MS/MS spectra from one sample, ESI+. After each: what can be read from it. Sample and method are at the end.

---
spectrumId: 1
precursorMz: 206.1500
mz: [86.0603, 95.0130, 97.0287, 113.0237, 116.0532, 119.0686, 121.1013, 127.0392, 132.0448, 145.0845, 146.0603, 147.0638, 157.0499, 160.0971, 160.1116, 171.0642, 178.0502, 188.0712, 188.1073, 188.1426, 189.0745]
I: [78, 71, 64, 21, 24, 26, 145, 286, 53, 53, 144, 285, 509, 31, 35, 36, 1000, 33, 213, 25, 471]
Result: By mass alone: 86.0603 C4H8NO+. No confident formula. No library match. tR 157 s.

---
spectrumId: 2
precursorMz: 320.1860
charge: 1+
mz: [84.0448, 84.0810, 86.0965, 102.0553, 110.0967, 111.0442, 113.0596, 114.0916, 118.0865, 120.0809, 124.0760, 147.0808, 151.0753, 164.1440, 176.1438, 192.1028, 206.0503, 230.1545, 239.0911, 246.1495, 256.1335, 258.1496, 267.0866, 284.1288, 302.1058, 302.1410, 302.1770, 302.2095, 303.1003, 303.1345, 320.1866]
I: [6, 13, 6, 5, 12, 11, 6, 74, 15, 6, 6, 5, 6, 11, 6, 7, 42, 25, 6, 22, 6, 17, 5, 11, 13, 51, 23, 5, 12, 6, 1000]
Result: Tentative composition C18H26NO4+. Confidence 0.75. tR 155 s.
Peak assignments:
- 84.0448 C4H6NO+
- 84.0810 C5H10N+
- 86.0965 C5H12N+
- 102.0553 C4H8NO2+
- 110.0967 C7H12N+
- 111.0442 C6H7O2+
- 113.0596 C6H9O2+
- 114.0916 C6H12NO+
- 118.0865 C5H12NO2+
- 120.0809 C8H10N+
- 124.0760 C7H10NO+
- 147.0808 C10H11O+
- 151.0753 C9H11O2+
- 164.1440 C11H18N+
- 176.1438 C12H18N+
- 192.1028 C11H14NO2+
- 230.1545 C15H20NO+ (C3H6O3 lost)
- 246.1495 C15H20NO2+ (C3H6O2 lost)
- 256.1335 C16H18NO2+ (C2H8O2 lost)
- 258.1496 C16H20NO2+ (C2H6O2 lost)
- 302.1770 C18H24NO3+ (H2O lost)
- 320.1866 C18H26NO4+ precursor

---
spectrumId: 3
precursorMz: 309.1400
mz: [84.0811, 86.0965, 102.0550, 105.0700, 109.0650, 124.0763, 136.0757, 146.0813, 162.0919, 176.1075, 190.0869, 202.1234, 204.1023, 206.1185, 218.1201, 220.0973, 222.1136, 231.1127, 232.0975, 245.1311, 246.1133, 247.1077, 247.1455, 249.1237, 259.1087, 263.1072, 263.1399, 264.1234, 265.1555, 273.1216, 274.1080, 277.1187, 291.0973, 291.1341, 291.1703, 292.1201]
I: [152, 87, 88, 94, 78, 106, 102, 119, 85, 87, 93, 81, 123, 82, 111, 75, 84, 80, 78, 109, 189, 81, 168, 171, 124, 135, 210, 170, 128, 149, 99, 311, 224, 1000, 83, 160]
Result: Reads as metal adduct ion. Confidence 0.55. tR 157 s.

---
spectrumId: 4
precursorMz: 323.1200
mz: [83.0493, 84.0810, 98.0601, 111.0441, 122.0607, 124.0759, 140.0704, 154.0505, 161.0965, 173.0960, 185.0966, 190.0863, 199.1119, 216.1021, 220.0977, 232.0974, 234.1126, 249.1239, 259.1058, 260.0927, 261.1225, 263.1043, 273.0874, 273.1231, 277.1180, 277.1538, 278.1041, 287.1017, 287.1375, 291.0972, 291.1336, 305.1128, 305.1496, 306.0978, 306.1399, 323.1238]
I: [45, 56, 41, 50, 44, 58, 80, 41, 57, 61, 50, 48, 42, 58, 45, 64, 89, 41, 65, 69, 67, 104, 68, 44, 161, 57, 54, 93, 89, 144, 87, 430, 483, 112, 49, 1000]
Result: By mass alone: 154.0505 C7H8NO3+, 124.0759 C7H10NO+, 122.0607 C7H8NO+, 111.0441 C6H7O2+, 98.0601 C5H8NO+, 84.0810 C5H10N+, 83.0493 C5H7O+. No confident formula. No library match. tR 154 s.

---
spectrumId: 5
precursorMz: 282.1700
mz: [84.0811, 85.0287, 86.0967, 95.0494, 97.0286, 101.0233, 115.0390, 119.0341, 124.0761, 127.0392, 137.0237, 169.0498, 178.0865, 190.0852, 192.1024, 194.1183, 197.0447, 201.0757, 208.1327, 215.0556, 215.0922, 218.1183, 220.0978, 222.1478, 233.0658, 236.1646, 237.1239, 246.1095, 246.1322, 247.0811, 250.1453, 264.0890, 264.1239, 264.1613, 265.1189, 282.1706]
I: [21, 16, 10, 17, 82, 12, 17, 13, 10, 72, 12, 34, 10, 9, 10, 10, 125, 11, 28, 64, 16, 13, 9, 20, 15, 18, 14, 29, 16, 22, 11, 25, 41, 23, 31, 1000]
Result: Tentative composition C15H24NO4+. tR 156 s.

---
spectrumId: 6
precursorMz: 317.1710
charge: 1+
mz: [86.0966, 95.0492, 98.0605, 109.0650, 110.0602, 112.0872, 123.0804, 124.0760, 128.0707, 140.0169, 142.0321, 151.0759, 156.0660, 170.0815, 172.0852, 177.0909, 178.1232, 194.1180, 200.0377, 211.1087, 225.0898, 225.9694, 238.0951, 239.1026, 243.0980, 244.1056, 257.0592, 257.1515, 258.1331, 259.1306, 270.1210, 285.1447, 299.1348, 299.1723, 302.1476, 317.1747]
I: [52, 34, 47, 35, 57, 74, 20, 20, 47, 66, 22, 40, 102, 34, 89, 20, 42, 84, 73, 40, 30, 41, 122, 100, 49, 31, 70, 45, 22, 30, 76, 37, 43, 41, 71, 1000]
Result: Losses from the precursor: CH4O to 285.1447. By mass alone: 170.0815 C8H12NO3+, 156.0660 C7H10NO3+, 151.0759 C9H11O2+, 128.0707 C6H10NO2+, 124.0760 C7H10NO+, 112.0872 C5H10N3+, 110.0602 C6H8NO+, 109.0650 C7H9O+, 98.0605 C5H8NO+, 95.0492 C6H7O+, 86.0966 C5H12N+. No confident formula. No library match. tR 151 s.

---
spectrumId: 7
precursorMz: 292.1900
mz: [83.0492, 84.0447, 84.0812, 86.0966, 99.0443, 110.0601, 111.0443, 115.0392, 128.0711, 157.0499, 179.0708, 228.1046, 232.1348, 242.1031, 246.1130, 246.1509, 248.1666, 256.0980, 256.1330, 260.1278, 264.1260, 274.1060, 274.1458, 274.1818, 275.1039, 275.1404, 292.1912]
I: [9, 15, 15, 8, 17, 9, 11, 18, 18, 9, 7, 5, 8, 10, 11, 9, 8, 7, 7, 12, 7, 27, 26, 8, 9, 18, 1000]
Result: Tentative composition C17H26NO3+. tR 161 s.

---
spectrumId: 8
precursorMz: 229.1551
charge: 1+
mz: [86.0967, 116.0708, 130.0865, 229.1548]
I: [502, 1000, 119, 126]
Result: [M+H]+ of C11H20N2O3; a weak lead is H-Ile-Pro-OH, CCC(C)C(N)C(=O)N1CCCC1C(=O)O or something close to it. Class: Carboxylic acids and derivatives. Confidence 0.51. tR 155 s.
Peak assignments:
- 86.0967 C5H12N+
- 116.0708 C5H10NO2+
- 130.0865 C6H12NO2+ (C5H9NO lost)
- 229.1548 C11H21N2O3+ precursor
Chance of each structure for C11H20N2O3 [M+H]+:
- 0.18 H-Ile-Pro-OH, CCC(C)C(N)C(=O)N1CCCC1C(=O)O
- 0.14 Leucylproline, CC(C)CC(N)C(=O)N1CCCC1C(=O)O
- 0.68 other

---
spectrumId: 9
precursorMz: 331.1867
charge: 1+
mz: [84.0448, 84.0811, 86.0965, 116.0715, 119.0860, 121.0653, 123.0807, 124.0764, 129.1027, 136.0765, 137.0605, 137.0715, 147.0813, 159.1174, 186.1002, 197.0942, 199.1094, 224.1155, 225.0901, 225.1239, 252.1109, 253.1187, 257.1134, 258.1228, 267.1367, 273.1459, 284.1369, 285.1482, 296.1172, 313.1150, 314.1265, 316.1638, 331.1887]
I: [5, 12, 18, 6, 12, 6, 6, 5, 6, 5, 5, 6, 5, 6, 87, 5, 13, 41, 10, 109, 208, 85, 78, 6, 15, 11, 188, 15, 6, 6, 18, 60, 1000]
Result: Ion C15H27N2O6+, likely [M+H]+ of C15H26N2O6; structure open. Class: Carboxylic acids and derivatives. Confidence 0.80. tR 156 s.
Peak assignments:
- 84.0811 C5H10N+
- 86.0965 C5H12N+
- 119.0860 C9H11+
- 224.1155 C11H16N2O3+•
- 225.1239 C11H17N2O3+
- 252.1109 C12H16N2O4+•
- 253.1187 C12H17N2O4+ (C3H10O2 lost)
- 257.1134 C11H17N2O5+ (C4H10O lost)
- 273.1459 C12H21N2O5+ (C3H6O lost)
- 284.1369 C13H20N2O5+•
- 316.1638 C14H24N2O6+•
- 331.1887 C15H27N2O6+ precursor
Chance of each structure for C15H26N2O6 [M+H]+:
- 0.11 CN=C1CC(O)(CO)CC(NC(C(=O)OC)C(C)OC)=C1OC (in silico)
- 0.89 other

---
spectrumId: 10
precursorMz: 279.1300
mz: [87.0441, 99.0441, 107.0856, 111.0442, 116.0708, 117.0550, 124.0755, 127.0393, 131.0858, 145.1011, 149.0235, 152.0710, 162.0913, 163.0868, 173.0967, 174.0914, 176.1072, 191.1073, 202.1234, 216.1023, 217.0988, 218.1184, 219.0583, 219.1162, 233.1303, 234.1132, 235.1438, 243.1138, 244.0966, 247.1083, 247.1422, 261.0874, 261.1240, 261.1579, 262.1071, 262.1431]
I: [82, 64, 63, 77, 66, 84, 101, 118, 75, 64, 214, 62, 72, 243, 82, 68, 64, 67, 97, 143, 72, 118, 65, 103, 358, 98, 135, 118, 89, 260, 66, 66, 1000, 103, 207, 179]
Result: By mass alone: 152.0710 C8H10NO2+, 127.0393 C6H7O3+, 117.0550 C5H9O3+, 116.0708 C5H10NO2+, 111.0442 C6H7O2+, 107.0856 C8H11+, 99.0441 C5H7O2+, 87.0441 C4H7O2+. No confident formula. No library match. tR 160 s.

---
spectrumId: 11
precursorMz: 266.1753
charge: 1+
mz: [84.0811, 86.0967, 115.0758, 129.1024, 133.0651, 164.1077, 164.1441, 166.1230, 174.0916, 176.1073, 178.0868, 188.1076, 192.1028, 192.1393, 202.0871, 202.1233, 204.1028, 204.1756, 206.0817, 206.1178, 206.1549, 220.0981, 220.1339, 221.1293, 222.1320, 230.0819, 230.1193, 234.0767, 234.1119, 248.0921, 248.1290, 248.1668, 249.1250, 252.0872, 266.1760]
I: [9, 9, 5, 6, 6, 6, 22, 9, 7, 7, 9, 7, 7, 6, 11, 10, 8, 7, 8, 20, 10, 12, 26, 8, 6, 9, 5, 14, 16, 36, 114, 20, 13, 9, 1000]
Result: Tentative composition C15H24NO3+. tR 159 s.

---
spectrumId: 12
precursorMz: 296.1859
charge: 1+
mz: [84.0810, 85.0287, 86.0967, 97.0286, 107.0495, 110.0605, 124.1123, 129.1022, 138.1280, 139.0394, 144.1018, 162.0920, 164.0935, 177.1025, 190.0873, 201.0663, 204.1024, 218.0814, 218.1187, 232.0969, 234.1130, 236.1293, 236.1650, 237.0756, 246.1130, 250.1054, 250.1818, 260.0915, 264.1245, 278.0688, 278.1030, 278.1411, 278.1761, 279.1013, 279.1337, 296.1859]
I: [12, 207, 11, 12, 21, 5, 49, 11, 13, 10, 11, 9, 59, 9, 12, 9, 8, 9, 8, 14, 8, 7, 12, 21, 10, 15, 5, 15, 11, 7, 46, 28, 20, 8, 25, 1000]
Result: Tentative composition C16H26NO4+. Confidence 0.75. tR 150 s.
Peak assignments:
- 84.0810 C5H10N+
- 85.0287 C4H5O2+
- 86.0967 C5H12N+
- 97.0286 C5H5O2+
- 107.0495 C7H7O+
- 124.1123 C8H14N+
- 138.1280 C9H16N+
- 139.0394 C7H7O3+
- 144.1018 C7H14NO2+
- 162.0920 C10H12NO+
- 236.1650 C14H22NO2+ (C2H4O2 lost)
- 278.1761 C16H24NO3+ (H2O lost)
- 296.1859 C16H26NO4+ precursor

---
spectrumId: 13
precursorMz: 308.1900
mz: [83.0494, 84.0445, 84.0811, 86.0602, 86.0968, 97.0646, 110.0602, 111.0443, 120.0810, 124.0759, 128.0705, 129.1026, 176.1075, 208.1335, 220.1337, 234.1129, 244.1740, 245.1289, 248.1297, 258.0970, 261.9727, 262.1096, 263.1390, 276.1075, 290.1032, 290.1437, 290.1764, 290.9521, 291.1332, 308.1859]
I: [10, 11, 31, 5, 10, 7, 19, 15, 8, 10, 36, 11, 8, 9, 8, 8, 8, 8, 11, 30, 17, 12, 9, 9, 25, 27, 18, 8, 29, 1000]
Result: Losses from the precursor: CH2O2 + H2O to 244.1740. By mass alone: 120.0810 C8H10N+, 86.0968 C5H12N+, 86.0602 C4H8NO+, 84.0811 C5H10N+, 84.0445 C4H6NO+, 83.0494 C5H7O+. No confident formula. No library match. tR 155 s.

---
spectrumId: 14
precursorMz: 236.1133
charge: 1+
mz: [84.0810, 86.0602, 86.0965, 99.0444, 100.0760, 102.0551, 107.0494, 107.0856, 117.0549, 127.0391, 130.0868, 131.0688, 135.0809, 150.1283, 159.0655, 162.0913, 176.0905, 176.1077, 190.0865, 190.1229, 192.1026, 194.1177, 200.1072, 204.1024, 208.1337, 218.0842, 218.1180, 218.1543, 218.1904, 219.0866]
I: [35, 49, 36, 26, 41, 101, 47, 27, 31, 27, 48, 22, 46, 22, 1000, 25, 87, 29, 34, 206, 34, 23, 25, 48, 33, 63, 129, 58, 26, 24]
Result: Likely triacetin, CC(=O)OCC(COC(C)=O)OC(C)=O (C9H14O6, [M+NH4]+). Confidence 0.78. tR 163 s.
Peak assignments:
- 107.0494 C7H7O+
- 159.0655 C7H11O4+ (C2H7NO2 lost)
Chance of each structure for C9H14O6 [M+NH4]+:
- 0.78 triacetin, CC(=O)OCC(COC(C)=O)OC(C)=O
- 0.04 1,1-diacetyloxypropan-2-yl acetate, CC(=O)OC(C)C(OC(C)=O)OC(C)=O
- 0.18 other

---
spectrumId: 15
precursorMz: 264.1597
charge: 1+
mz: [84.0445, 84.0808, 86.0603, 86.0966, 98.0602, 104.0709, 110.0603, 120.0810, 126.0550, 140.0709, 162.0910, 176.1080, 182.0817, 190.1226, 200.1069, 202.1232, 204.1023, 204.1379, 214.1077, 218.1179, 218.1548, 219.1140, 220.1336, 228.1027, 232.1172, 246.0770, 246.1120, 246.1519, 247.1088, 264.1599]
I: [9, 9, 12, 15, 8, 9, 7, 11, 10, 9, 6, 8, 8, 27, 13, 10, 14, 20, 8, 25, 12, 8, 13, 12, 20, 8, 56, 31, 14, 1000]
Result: Ion C15H22NO3+, likely [M+H]+ of C15H21NO3; structure open. Confidence 0.70. tR 153 s.
Peak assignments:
- 84.0445 C4H6NO+
- 84.0808 C5H10N+
- 86.0603 C4H8NO+
- 86.0966 C5H12N+
- 98.0602 C5H8NO+
- 104.0709 C4H10NO2+
- 110.0603 C6H8NO+
- 120.0810 C8H10N+
- 126.0550 C6H8NO2+
- 140.0709 C7H10NO2+
- 162.0910 C10H12NO+
- 176.1080 C11H14NO+ (C4H8O2 lost)
- 182.0817 C9H12NO3+ (C6H10 lost)
- 190.1226 C12H16NO+ (C3H6O2 lost)
- 200.1069 C13H14NO+ (C2H8O2 lost)
- 202.1232 C13H16NO+ (C2H6O2 lost)
- 204.1023 C12H14NO2+ (C3H8O lost)
- 204.1379 C13H18NO+ (C2H4O2 lost)
- 218.1179 C13H16NO2+ (C2H6O lost)
- 218.1548 C14H20NO+ (CH2O2 lost)
- 220.1336 C13H18NO2+ (C2H4O lost)
- 264.1599 C15H22NO3+ precursor

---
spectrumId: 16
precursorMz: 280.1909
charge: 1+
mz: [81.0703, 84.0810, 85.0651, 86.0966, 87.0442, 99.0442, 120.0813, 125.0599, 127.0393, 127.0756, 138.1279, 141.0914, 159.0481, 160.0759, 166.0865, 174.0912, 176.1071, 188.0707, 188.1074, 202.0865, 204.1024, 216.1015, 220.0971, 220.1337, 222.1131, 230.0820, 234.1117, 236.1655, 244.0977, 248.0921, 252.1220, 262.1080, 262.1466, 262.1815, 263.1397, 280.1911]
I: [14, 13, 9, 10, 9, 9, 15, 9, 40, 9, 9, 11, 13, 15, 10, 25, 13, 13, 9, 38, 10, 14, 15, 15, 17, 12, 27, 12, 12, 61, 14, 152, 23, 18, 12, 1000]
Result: Reads as calcium adduct ion (CaC10H30N3O3+). Confidence 0.55. tR 158 s.

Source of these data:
Source given for the study: environmental samples
MS platform: Q Exactive
Preparation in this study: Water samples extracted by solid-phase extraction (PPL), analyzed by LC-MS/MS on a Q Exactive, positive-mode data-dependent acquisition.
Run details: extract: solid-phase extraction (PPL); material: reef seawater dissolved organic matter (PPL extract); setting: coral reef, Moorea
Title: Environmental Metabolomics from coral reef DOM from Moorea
